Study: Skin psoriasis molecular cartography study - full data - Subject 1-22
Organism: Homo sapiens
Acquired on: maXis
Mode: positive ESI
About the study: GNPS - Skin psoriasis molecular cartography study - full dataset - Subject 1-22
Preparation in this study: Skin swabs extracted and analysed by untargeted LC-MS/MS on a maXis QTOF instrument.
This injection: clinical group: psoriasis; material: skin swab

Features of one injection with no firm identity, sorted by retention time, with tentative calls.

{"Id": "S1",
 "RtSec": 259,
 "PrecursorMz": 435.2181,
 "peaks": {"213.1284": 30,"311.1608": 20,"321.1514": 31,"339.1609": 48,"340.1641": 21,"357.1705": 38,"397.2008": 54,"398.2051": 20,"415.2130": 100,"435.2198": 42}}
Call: Tentatively Triamcinolone acetonide, CC1(C)OC2CC3C4CCC5=CC(=O)C=CC5(C)C4(F)C(O)CC3(C)C2(C(=O)CO)O1 (C24H31FO6, [M+H]+). Likely class: Steroids and steroid derivatives. (p = 0.69).
Peak assignments: 321.1514 C18H22FO4+ (C6H10O2 lost); 357.1705 C18H26FO6+ (C6H6 lost); 415.2130 C24H31O6+ (HF lost); 435.2198 C24H32FO6+ (precursor)
Candidates for C24H31FO6 [M+H]+, with the chance of each: Triamcinolone acetonide, CC1(C)OC2CC3C4CCC5=CC(=O)C=CC5(C)C4(F)C(O)CC3(C)C2(C(=O)CO)O1, p=69%; none of these, p=31%

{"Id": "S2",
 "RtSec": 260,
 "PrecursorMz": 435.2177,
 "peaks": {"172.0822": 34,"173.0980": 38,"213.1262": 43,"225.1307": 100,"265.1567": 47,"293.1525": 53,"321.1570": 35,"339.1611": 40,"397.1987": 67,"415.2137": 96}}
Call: Ion formula C24H32FO6+; adduct and structure open.

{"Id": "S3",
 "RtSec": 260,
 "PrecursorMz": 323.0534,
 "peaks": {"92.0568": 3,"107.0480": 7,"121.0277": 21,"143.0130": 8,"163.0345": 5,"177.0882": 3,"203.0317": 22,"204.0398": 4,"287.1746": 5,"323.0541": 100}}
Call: Ion formula probably C16H12NaO6+. (p = 0.77).
Peak assignments: 121.0277 C7H5O2+; 203.0317 C9H8NaO4+ (C7H4O2 lost); 323.0541 C16H12NaO6+ (precursor)

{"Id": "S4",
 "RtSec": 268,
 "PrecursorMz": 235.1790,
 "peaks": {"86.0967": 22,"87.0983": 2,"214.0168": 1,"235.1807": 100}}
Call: Ion C14H23N2O+, likely [M+H]+ of C14H22N2O; structure open. (p = 0.81).
Peak assignments: 86.0967 C5H12N+ (C9H11NO lost); 235.1807 C14H23N2O+ (precursor)

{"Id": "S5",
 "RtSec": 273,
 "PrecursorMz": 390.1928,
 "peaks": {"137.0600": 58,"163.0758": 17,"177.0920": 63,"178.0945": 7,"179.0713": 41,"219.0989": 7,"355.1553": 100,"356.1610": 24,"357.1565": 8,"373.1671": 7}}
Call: Tentatively Tetrahydrocurcumin, COc1cc(CCC(=O)CC(=O)CCc2ccc(O)c(OC)c2)ccc1O (C21H24O6, [M+NH4]+). Likely class: Diarylheptanoids. (p = 0.64).
Peak assignments: 137.0600 C8H9O2+; 163.0758 C10H11O2+; 177.0920 C11H13O2+; 179.0713 C10H11O3+; 355.1553 C21H23O5+ (H2O + NH3 lost); 373.1671 C21H25O6+ (NH3 lost)
Candidates for C21H24O6 [M+NH4]+, with the chance of each: Tetrahydrocurcumin, COc1cc(CCC(=O)CC(=O)CCc2ccc(O)c(OC)c2)ccc1O, p=64%; COc1ccc(CCC(=O)CC(=O)CCc2ccc(O)c(OC)c2)cc1O, p=13%; 1,7-bis(3-hydroxy-4-methoxyphenyl)heptane-3,5-dione, COc1ccc(CCC(=O)CC(=O)CCc2ccc(OC)c(O)c2)cc1O, p=9%; COc1cc(CCC(=O)CC(=O)CCc2ccc(O)c(CO)c2)ccc1O, p=3%; none of these, p=11%

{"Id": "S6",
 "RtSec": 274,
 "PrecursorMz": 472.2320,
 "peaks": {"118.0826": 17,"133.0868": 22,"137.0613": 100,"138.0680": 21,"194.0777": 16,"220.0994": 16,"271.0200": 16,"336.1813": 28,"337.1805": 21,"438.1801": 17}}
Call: Unassigned.

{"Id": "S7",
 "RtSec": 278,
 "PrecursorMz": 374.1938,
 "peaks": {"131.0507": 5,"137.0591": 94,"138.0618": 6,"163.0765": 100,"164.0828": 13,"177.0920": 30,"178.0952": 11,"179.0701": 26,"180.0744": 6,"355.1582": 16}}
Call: Ion C21H28NO5+, likely [M+NH4]+ of C21H24O5; structure open. (p = 0.89).
Peak assignments: 137.0591 C8H9O2+; 163.0765 C10H11O2+; 177.0920 C11H13O2+ (C10H15NO3 lost); 179.0701 C10H11O3+ (C11H17NO2 lost)
Candidates for C21H24O5 [M+NH4]+, with the chance of each: Gingerenone A, COc1cc(CCC=CC(=O)CCc2ccc(O)c(OC)c2)ccc1O, p=30%; COc1cc(CCC(=O)CC(=O)CCc2ccc(O)c(C)c2)ccc1O, p=4%; COc1ccc(CCC(=O)CC(=O)CCc2ccc(C)c(O)c2)cc1O, p=3%; none of these, p=63%

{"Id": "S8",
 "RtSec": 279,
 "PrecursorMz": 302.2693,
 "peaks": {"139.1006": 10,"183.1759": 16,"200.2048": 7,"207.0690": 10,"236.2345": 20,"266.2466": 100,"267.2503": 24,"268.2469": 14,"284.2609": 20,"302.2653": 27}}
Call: Ion formula C17H36NO3+; adduct and structure open. A better scan would help confirm this. (p = 0.90).
Peak assignments: 266.2466 C17H32NO+ (2 H2O lost)
Candidates for C17H35NO3 [M+H]+, with the chance of each: 2-dodecyl-5-(hydroxymethyl)pyrrolidine-3,4-diol, CCCCCCCCCCCCC1NC(CO)C(O)C1O, p=12%; 2-(hydroxymethyl)-6-undecylpiperidine-3,4-diol, CCCCCCCCCCCC1CC(O)C(O)C(CO)N1, p=7%; 2-(1-hydroxytridecyl)pyrrolidine-3,4-diol, CCCCCCCCCCCCC(O)C1NCC(O)C1O, p=6%; none of these, p=75%

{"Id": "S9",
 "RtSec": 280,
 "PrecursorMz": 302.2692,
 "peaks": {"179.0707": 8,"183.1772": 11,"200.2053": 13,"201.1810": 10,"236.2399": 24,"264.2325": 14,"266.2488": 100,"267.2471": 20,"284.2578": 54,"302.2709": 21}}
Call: Ion formula C17H36NO3+; adduct and structure open. A better scan would help confirm this. (p = 0.90).
Peak assignments: 266.2488 C17H32NO+ (2 H2O lost); 284.2578 C17H34NO2+ (H2O lost); 302.2709 C17H36NO3+ (precursor)
Candidates for C17H35NO3 [M+H]+, with the chance of each: 2-(1-hydroxytridecyl)pyrrolidine-3,4-diol, CCCCCCCCCCCCC(O)C1NCC(O)C1O, p=8%; 2-dodecyl-5-(hydroxymethyl)pyrrolidine-3,4-diol, CCCCCCCCCCCCC1NC(CO)C(O)C1O, p=5%; none of these, p=87%

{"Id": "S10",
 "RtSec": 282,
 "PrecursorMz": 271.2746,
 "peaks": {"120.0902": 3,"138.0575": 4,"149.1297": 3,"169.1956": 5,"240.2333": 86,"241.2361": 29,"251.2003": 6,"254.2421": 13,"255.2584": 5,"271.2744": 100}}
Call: Tentatively putrescine-C12:0, CCCCCCCCCCCC(=O)NCCCCN or a related isomer (C16H34N2O, [M+H]+). A better scan would help confirm this. (p = 0.69).
Peak assignments: 169.1956 C12H25+ (C4H10N2O lost); 240.2333 C15H30NO+ (CH5N lost); 271.2744 C16H35N2O+ (precursor)

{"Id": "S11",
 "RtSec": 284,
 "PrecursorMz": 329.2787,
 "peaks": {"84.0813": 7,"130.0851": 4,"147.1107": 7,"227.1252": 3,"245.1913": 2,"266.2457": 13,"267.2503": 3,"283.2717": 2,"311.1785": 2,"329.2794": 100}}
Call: Ion formula C18H37N2O3+; adduct and structure open. A better scan would help confirm this.

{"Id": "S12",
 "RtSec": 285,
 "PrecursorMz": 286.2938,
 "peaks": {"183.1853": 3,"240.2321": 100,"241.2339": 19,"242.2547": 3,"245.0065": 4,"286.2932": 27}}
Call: Ion C17H37N2O+, likely [M+H]+ of C17H36N2O; structure open. The selected precursor is its M+1 isotope peak. (p = 0.72)

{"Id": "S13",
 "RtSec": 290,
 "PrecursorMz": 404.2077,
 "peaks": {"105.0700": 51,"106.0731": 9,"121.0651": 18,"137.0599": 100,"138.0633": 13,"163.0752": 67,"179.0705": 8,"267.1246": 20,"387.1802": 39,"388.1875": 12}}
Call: Ion formula probably C22H30NO6+. A better scan would help confirm this. (p = 0.79).
Peak assignments: 105.0700 C8H9+; 121.0651 C8H9O+; 137.0599 C8H9O2+; 163.0752 C10H11O2+; 179.0705 C10H11O3+; 267.1246 C14H19O5+ (C8H11NO lost); 387.1802 C22H27O6+ (NH3 lost); 388.1875 C22H28O6+•
Candidates for C22H26O6 [M+NH4]+, with the chance of each: Cc1ccc(C2OC3COC(c4ccc(C)cc4)OC3C(C(O)CO)O2)cc1, p=11%; none of these, p=89%

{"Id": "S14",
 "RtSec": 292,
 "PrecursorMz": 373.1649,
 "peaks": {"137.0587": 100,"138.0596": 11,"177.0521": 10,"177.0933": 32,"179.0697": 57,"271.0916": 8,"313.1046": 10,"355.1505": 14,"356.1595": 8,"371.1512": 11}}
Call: Tentatively Tetrahydrocurcumin, COc1cc(CCC(=O)CC(=O)CCc2ccc(O)c(OC)c2)ccc1O or a related isomer (C21H24O6, [M+H]+). Another ion of the same compound would help confirm this. (p = 0.51).
Peak assignments: 137.0587 C8H9O2+; 179.0697 C10H11O3+ (C11H14O3 lost)

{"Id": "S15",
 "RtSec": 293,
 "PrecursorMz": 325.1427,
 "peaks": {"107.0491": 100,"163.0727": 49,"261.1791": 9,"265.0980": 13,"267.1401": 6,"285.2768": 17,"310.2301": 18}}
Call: Formula candidates: C12H25N2O6S+ (68% of fragment height).
